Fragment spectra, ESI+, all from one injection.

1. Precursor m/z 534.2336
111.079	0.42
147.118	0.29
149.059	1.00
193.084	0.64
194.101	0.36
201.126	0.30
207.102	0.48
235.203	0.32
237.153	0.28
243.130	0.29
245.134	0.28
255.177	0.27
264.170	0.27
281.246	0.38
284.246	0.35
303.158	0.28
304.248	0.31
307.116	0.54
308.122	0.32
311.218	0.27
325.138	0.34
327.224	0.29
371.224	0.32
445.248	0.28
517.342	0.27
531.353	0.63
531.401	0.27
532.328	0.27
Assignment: Ion formula probably C27H36NO10+. The call may need more than this one scan. Confidence 0.54. It comes off at 5.8 min.
Peak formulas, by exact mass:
  m/z 371.224 C23H31O4+
  m/z 311.218 C18H31O4+
  m/z 307.116 C16H19O6+
  m/z 303.158 C18H23O4+
  m/z 255.177 C18H23O+
  m/z 245.134 C19H17+
  m/z 235.203 C16H27O+
  m/z 207.102 C12H15O3+
  m/z 201.126 C14H17O+
  m/z 194.101 C7H16NO5+
  m/z 193.084 C11H13O3+
  m/z 149.059 C9H9O2+
  m/z 147.118 C11H15+
  m/z 111.079 C7H11O+

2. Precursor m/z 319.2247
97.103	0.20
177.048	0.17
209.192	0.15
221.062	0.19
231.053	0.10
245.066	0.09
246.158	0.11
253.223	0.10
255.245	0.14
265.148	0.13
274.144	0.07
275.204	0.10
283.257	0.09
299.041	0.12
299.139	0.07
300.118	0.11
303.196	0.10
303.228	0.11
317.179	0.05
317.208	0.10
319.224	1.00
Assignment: Ion formula probably C20H31O3+. A better scan would help confirm this. It comes off at 6.3 min.

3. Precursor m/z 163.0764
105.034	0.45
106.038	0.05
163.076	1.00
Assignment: Ion formula probably C10H11O2+. Confidence 0.68. It comes off at 6.1 min.
Ranked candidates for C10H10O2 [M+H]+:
  Allyl benzoate, C=CCOC(=O)c1ccccc1: 25%
  Benzoylacetone, CC(=O)CC(=O)c1ccccc1: 5%
  1-(7-methoxycyclohepta-1,3,4,6-tetraen-1-yl)ethanone, COC1=CC=C=CC=C1C(C)=O: 3%
  something else: 67%
Peak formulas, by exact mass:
  m/z 163.076 C10H11O2+ precursor
  m/z 105.034 C7H5O+ loss of C3H6O

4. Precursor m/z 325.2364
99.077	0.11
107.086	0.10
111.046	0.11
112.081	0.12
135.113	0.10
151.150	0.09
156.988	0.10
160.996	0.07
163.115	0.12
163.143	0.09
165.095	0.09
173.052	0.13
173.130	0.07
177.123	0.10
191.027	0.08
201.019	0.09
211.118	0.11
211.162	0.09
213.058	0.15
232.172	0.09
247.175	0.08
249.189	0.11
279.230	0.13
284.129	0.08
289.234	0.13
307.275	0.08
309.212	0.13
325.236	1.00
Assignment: Ion formula probably C17H34NaO4+. Another ion of the same compound would help confirm this. It comes off at 5.9 min.

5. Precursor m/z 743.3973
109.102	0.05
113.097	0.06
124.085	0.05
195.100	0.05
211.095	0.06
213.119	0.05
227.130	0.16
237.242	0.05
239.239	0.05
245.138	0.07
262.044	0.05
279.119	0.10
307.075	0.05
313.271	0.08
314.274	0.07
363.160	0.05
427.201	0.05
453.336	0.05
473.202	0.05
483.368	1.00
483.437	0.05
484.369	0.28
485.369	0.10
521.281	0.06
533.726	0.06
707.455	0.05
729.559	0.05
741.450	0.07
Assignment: Probably PI 25:1;O2, C34H63O15P, as [M+H]+. Confidence 0.85. It comes off at 6.4 min.
Peak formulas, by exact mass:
  m/z 483.368 C28H51O6+
  m/z 453.336 C23H50O6P+
  m/z 313.271 C19H37O3+
  m/z 279.119 C22H15+
  m/z 245.138 C12H21O5+
  m/z 239.239 C16H31O+
  m/z 227.130 C12H19O4+
  m/z 211.095 C11H15O4+
  m/z 195.100 C11H15O3+
  m/z 113.097 C7H13O+
  m/z 109.102 C8H13+

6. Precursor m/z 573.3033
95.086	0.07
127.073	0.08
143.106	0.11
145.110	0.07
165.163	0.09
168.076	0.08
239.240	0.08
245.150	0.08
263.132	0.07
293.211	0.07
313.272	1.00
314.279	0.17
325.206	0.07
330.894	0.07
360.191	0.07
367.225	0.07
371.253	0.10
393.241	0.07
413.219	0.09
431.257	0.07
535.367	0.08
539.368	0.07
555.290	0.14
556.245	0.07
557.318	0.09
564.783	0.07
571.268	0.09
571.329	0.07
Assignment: A weak lead: LPI 16:0, C25H49O12P, [M+H]+. Confidence 0.57. It comes off at 5.8 min.
Peak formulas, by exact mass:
  m/z 555.290 C25H48O11P+ loss of H2O
  m/z 431.257 C22H40O6P+
  m/z 393.241 C19H38O6P+
  m/z 371.253 C17H40O6P+
  m/z 367.225 C17H36O6P+
  m/z 313.272 C19H37O3+
  m/z 293.211 C18H29O3+
  m/z 239.240 C16H31O+
  m/z 165.163 C12H21+
  m/z 143.106 C8H15O2+
  m/z 95.086 C7H11+

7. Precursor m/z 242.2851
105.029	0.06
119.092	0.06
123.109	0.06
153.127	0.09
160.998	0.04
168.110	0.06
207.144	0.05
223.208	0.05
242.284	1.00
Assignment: Ion formula probably C16H36N+. A better scan would help confirm this. It comes off at 5.9 min.

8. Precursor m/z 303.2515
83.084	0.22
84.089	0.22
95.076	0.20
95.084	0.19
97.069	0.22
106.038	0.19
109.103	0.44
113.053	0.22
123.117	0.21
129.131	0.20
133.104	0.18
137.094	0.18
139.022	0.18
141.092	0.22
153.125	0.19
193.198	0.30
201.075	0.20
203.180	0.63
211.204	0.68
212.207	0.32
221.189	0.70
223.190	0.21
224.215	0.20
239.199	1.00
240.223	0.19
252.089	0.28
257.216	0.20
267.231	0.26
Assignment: Ion formula probably C17H35O4+. It comes off at 5.8 min.

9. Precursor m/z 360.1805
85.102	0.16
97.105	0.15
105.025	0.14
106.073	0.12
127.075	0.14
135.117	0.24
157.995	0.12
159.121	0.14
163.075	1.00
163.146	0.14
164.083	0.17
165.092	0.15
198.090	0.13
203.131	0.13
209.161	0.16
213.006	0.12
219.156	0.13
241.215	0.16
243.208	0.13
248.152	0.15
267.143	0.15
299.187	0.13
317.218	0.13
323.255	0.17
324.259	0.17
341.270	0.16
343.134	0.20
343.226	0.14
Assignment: Ion formula probably C20H26NO5+. A better scan would help confirm this. It comes off at 6.0 min.

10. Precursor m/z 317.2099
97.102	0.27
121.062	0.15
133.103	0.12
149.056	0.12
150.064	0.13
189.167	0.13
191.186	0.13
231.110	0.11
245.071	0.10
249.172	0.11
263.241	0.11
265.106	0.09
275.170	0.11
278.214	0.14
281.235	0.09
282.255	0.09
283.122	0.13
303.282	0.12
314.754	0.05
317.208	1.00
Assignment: The ion is C18H30NaO3+. Another ion of the same compound would help confirm this. It comes off at 6.2 min.

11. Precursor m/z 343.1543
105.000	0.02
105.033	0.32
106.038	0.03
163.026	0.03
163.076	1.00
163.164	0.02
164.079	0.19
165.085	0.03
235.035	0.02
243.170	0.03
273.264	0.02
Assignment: [M+H]+ of C20H22O5; best candidate, uncertain: Di(propylene glycol) dibenzoate, CC(COCC(C)OC(=O)c1ccccc1)OC(=O)c1ccccc1. A better scan would help confirm this. Confidence 0.59. It comes off at 5.9 min.
Ranked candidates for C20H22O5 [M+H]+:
  Di(propylene glycol) dibenzoate, CC(COCC(C)OC(=O)c1ccccc1)OC(=O)c1ccccc1: 59%
  2-(2-benzoyloxypropoxy)propyl benzoate, CC(COC(=O)c1ccccc1)OCC(C)OC(=O)c1ccccc1: 8%
  3-(3-benzoyloxypropoxy)propyl benzoate, O=C(OCCCOCCCOC(=O)c1ccccc1)c1ccccc1: 5%
  something else: 28%
Peak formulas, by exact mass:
  m/z 163.076 C10H11O2+
  m/z 105.033 C7H5O+

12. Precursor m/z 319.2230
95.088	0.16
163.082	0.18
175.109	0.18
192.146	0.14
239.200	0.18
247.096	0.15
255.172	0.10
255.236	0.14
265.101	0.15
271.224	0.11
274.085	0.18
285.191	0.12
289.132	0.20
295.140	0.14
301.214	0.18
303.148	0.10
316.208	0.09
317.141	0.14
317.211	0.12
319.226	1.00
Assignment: Ion formula probably C20H31O3+. A better scan would help confirm this. It comes off at 5.9 min.

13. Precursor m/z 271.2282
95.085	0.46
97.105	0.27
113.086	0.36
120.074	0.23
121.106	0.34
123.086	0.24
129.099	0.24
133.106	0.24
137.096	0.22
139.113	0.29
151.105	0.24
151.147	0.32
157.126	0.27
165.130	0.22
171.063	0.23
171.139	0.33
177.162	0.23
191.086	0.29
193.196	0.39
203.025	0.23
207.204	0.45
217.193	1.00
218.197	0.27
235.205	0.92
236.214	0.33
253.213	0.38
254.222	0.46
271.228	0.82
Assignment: The ion is C16H31O3+. A better scan would help confirm this. It comes off at 5.8 min.

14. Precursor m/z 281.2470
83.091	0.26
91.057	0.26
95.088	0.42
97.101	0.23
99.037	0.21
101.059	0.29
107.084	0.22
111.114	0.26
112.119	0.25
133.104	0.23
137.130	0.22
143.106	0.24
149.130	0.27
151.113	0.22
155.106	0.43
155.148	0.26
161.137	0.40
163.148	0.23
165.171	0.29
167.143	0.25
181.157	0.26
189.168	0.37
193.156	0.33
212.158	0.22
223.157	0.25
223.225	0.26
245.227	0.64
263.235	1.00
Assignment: The ion is C18H33O2+. Much of the strong signal is not assigned to this ion. It comes off at 6.2 min.

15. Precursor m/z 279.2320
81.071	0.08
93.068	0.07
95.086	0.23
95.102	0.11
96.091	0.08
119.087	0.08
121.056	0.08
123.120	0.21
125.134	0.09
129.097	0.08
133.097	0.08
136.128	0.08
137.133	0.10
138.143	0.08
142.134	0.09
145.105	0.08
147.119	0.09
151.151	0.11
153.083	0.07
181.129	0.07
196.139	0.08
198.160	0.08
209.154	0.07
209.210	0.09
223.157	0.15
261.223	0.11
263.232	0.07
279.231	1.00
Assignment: Ion formula probably C18H31O2+. It comes off at 5.9 min.

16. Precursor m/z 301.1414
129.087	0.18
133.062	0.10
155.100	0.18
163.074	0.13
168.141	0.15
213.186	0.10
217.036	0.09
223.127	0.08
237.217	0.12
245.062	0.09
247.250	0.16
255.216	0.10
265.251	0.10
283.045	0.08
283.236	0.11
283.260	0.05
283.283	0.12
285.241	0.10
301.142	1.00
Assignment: Ion formula probably C16H22NaO4+. A better scan would help confirm this. It comes off at 6.3 min.

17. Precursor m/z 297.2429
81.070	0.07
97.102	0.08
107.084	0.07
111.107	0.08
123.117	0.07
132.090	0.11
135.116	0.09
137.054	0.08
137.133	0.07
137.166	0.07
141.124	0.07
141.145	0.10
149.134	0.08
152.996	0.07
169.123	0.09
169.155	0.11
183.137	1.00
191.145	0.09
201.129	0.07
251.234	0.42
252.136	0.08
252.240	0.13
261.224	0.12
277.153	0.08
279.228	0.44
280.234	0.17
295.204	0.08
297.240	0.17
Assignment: The ion is C18H33O3+. A better scan would help confirm this. Confidence 0.96. It comes off at 6.4 min.
Peak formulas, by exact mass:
  m/z 297.240 C18H33O3+ precursor
  m/z 261.224 C18H29O+ loss of 2 H2O
  m/z 251.234 C17H31O+ loss of CH2O2
  m/z 183.137 C11H19O2+
  m/z 169.123 C10H17O2+
  m/z 149.134 C11H17+
  m/z 137.133 C10H17+
  m/z 135.116 C10H15+
  m/z 123.117 C9H15+
  m/z 107.084 C8H11+
  m/z 97.102 C7H13+
  m/z 81.070 C6H9+

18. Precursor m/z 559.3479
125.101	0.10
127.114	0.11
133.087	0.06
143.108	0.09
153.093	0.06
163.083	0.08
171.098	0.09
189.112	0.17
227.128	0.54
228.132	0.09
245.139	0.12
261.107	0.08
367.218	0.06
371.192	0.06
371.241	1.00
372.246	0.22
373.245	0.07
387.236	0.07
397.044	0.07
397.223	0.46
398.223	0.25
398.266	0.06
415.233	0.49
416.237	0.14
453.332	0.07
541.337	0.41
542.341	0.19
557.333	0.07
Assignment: Ion formula probably C29H51O10+. It comes off at 6.3 min.
Peak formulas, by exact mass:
  m/z 541.337 C29H49O9+ loss of H2O
  m/z 415.233 C21H35O8+
  m/z 397.223 C21H33O7+
  m/z 387.236 C20H35O7+
  m/z 371.241 C20H35O6+
  m/z 371.192 C15H31O10+
  m/z 245.139 C12H21O5+
  m/z 227.128 C12H19O4+
  m/z 189.112 C9H17O4+
  m/z 153.093 C9H13O2+
  m/z 143.108 C8H15O2+
  m/z 133.087 C6H13O3+

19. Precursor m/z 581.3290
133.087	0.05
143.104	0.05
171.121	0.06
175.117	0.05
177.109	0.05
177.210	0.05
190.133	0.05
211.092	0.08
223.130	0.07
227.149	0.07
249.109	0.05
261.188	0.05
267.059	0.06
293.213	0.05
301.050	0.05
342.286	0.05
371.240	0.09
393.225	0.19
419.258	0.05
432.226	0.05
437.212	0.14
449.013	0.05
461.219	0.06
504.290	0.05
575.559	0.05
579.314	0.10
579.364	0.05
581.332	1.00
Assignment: Ion formula probably C29H50NaO10+. It comes off at 6.3 min.
Peak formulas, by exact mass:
  m/z 581.332 C29H50NaO10+ precursor
  m/z 437.212 C21H34NaO8+
  m/z 293.213 C18H29O3+
  m/z 261.188 C17H25O2+
  m/z 249.109 C12H18NaO4+
  m/z 211.092 C9H16NaO4+
  m/z 133.087 C6H13O3+

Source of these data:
Acquired on: maXis
Run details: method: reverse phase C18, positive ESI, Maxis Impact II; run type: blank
Study: Lululemon clothes study
MassIVE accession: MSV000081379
